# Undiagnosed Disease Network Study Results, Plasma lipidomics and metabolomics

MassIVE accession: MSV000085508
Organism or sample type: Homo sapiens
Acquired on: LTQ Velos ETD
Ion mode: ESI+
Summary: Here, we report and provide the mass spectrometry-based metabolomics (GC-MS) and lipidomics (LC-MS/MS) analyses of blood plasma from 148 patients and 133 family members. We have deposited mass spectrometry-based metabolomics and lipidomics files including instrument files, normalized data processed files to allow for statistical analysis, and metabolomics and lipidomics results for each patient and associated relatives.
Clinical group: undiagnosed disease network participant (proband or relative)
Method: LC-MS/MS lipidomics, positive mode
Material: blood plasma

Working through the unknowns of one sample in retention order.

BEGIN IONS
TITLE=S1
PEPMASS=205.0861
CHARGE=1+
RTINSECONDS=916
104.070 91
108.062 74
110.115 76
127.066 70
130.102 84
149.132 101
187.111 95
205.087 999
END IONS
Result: Best ion formula, uncertain: C12H13O3+. This scan alone may not settle the call.

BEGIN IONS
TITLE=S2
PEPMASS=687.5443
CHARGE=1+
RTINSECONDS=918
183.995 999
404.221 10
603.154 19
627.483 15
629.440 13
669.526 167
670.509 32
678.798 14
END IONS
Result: Composition C38H76N2O6P+; not identified further. This scan alone may not settle the call.

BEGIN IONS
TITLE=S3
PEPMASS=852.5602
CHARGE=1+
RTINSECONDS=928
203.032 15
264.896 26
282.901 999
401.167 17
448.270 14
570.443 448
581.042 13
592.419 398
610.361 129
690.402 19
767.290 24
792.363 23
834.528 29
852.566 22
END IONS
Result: Best ion formula, uncertain: C43H83NO13P+. Another ion of the same compound would help confirm this. Some main peaks are unassigned, so the spectrum may be mixed.

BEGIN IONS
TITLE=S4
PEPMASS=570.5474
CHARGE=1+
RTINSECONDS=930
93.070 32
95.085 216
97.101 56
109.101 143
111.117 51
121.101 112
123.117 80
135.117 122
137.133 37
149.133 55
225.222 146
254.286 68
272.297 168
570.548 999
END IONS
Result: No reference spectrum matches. No confident formula. Small ions: 149.133 C11H17+, 137.133 C10H17+, 135.117 C10H15+, 123.117 C9H15+, 121.101 C9H13+, 111.117 C8H15+, 109.101 C8H13+, 97.101 C7H13+, 95.085 C7H11+, 93.070 C7H9+.

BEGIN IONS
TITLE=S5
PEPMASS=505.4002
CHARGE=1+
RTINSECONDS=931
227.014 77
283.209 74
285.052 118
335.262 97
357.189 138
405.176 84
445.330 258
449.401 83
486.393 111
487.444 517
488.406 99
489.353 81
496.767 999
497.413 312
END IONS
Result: Best ion formula, uncertain: C30H53N2O4+. This scan alone may not settle the call. Some main peaks are unassigned, so the spectrum may be mixed.

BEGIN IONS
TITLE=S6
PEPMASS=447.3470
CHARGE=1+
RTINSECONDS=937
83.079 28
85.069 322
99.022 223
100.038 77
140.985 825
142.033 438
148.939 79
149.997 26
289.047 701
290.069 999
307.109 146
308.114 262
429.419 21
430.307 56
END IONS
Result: Best ion formula, uncertain: C28H47O4+. This scan alone may not settle the call. Some main peaks are unassigned, so the spectrum may be mixed.

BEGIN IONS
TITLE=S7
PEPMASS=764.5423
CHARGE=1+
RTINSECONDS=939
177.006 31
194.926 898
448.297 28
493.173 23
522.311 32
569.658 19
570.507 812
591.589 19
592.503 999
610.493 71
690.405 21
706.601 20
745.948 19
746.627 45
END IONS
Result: Best ion formula, uncertain: C40H79NO10P+. This scan alone may not settle the call.

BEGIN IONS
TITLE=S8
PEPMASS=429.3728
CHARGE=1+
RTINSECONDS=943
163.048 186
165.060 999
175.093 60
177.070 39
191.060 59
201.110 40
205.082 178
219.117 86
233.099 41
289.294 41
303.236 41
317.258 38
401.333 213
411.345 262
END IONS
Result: Composition C29H49O2+; not identified further. This scan alone may not settle the call. Some main peaks are unassigned, so the spectrum may be mixed.

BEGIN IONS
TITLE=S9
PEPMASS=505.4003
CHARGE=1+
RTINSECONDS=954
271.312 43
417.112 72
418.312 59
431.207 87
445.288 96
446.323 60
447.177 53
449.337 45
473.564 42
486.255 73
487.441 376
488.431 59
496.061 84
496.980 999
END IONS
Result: Best ion formula, uncertain: C30H53N2O4+. This scan alone may not settle the call. Some main peaks are unassigned, so the spectrum may be mixed.

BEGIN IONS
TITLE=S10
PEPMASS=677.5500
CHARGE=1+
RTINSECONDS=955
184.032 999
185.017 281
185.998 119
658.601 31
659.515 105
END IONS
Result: Reads as inorganic or metal-containing ion. This scan alone may not settle the call. Confidence 0.78.

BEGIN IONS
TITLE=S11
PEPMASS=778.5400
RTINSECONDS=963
184.028 999 C8H9O3P+•
208.000 49 C5H7NO6P+
493.515 36
571.584 33
655.454 48
691.471 27
717.555 29
718.445 181
719.431 71
720.417 28
746.777 36
759.662 27
760.625 30
761.445 28
END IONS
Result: Best ion formula, uncertain: C44H77NO8P+. This scan alone may not settle the call. Confidence 0.70.

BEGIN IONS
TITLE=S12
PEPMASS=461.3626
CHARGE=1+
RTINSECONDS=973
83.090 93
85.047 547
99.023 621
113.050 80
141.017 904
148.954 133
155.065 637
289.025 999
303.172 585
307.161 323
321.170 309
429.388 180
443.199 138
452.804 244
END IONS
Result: Best ion formula, uncertain: C29H49O4+. This scan alone may not settle the call. Some main peaks are unassigned, so the spectrum may be mixed.

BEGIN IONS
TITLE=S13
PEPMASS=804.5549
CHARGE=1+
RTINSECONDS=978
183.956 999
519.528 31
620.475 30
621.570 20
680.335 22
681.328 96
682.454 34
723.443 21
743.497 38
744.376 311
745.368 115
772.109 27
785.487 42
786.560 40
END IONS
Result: Best ion formula, uncertain: C46H79NO8P+. This scan alone may not settle the call. Confidence 0.83.

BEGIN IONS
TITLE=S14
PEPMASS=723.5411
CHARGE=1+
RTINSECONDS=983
146.982 118 C2H5NaO4P+
500.483 27
518.494 29
540.476 999 C34H63NNaO2+
664.468 413 C36H68NNaO6P+ loss of C3H9N
723.542 42 precursor
END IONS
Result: A weak lead: SM 34:2;O2, C39H77N2O6P, [M+Na]+. Confidence 0.55.

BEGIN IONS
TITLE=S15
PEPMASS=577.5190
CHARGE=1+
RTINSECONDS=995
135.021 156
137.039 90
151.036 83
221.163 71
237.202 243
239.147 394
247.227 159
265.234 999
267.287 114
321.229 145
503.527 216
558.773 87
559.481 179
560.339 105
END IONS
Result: Composition C37H69O4+; not identified further. This scan alone may not settle the call. Some main peaks are unassigned, so the spectrum may be mixed.

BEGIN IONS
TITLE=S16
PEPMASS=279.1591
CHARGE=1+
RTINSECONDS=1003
90.075 11
92.885 12
149.024 999 C8H5O3+
152.974 10
185.128 11
191.074 11
220.226 11
222.223 12
250.867 12
END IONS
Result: C16H23O4+; most likely C16H22O4 as [M+H]+. No structure assigned. Likely class: Benzene and substituted derivatives. Confidence 0.88.
Chance of each structure for C16H22O4 [M+H]+: 0.29 Diisobutyl phthalate, CC(C)COC(=O)c1ccccc1C(=O)OCC(C)C; 0.08 Dibutyl phthalate, CCCCOC(=O)c1ccccc1C(=O)OCCCC; 0.07 Octyl hydrogen phthalate, CCCCCCCCOC(=O)c1ccccc1C(=O)O; 0.56 something else

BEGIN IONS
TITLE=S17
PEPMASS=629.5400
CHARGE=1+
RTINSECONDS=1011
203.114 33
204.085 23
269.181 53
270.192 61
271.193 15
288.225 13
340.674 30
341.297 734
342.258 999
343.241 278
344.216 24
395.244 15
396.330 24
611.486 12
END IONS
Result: Best ion formula, uncertain: C41H71O4+. The selected precursor is its M+2 isotope peak.

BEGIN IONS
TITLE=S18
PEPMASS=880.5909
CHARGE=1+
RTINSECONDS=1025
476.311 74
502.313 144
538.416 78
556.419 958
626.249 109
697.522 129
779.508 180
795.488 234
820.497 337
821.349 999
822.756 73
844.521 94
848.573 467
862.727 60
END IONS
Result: Best ion formula, uncertain: C45H87NO13P+.

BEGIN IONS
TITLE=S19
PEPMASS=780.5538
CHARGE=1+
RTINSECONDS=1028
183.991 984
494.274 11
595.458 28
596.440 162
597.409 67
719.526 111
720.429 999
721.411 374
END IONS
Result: Best ion formula, uncertain: C44H79NO8P+. Some main peaks are unassigned, so the spectrum may be mixed.

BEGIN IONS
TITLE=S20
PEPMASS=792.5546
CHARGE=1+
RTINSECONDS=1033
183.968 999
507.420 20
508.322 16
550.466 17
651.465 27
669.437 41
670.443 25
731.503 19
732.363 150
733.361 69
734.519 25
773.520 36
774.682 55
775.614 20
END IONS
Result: Best ion formula, uncertain: C45H79NO8P+. This scan alone may not settle the call. Some main peaks are unassigned, so the spectrum may be mixed.

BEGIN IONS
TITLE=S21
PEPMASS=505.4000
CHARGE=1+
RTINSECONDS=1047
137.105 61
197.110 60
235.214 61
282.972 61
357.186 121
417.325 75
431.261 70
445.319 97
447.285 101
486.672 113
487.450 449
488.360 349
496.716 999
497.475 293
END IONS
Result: Best ion formula, uncertain: C30H53N2O4+. This scan alone may not settle the call. Some main peaks are unassigned, so the spectrum may be mixed.

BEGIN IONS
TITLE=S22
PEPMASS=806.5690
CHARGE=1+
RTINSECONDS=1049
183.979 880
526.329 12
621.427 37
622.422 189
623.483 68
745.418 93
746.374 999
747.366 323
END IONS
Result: Best ion formula, uncertain: C46H81NO8P+. Some main peaks are unassigned, so the spectrum may be mixed.

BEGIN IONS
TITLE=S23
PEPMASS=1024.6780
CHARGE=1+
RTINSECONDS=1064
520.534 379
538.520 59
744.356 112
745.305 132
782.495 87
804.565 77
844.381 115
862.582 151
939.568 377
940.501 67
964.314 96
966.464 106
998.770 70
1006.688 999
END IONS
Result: Best ion formula, uncertain: C52H98NO18+. Some main peaks are unassigned, so the spectrum may be mixed.

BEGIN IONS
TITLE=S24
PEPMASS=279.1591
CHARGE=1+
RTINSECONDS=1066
111.105 11
115.035 12
137.131 10
149.023 999 C8H5O3+
248.999 10
END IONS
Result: C16H23O4+; most likely C16H22O4 as [M+H]+. No structure assigned. Likely class: Benzene and substituted derivatives. Confidence 0.87.
Chance of each structure for C16H22O4 [M+H]+: 0.32 Dibutyl phthalate, CCCCOC(=O)c1ccccc1C(=O)OCCCC; 0.07 Octyl hydrogen phthalate, CCCCCCCCOC(=O)c1ccccc1C(=O)O; 0.07 Diisobutyl phthalate, CC(C)COC(=O)c1ccccc1C(=O)OCC(C)C; 0.54 something else

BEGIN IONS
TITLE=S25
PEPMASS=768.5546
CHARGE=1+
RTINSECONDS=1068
183.977 999
184.809 17
482.226 17
502.243 20
584.460 36
585.469 52 C41H61O2+
599.562 18
627.484 122
707.460 28
708.429 243
709.437 318
710.619 17
750.489 24
751.518 30
END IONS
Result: Best ion formula, uncertain: C43H79NO8P+. This scan alone may not settle the call. Confidence 0.73.

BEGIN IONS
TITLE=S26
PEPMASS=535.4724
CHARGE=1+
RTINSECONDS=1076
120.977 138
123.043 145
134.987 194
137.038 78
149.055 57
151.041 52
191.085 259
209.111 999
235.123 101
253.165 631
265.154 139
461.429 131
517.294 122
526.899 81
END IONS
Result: Composition C34H63O4+; not identified further. This scan alone may not settle the call. Some main peaks are unassigned, so the spectrum may be mixed.

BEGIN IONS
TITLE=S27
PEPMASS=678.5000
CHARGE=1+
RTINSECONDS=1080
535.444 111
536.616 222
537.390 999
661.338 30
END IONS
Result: Best ion formula, uncertain: C44H69ClNO2+. This scan alone may not settle the call.

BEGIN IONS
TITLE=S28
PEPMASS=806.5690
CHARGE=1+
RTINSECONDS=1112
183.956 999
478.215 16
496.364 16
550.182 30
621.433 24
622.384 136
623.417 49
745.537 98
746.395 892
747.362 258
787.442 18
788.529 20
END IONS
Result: Best ion formula, uncertain: C46H81NO8P+. This scan alone may not settle the call. Some main peaks are unassigned, so the spectrum may be mixed.

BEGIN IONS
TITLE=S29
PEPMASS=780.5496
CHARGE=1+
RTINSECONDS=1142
95.085 22
123.117 14
146.982 999 C2H5NaO4P+
184.074 34
239.237 21
263.237 25
441.238 24
465.238 75 C23H39NaO6P+
478.330 16
502.329 19
575.504 527 C37H67O4+
597.485 940
721.479 223 C39H71NaO8P+ loss of C3H9N
780.552 71 precursor
END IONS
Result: C42H80NNaO8P+; most likely C42H80NO8P as [M+Na]+. No structure assigned. Likely class: Glycerophospholipids. Confidence 0.83.
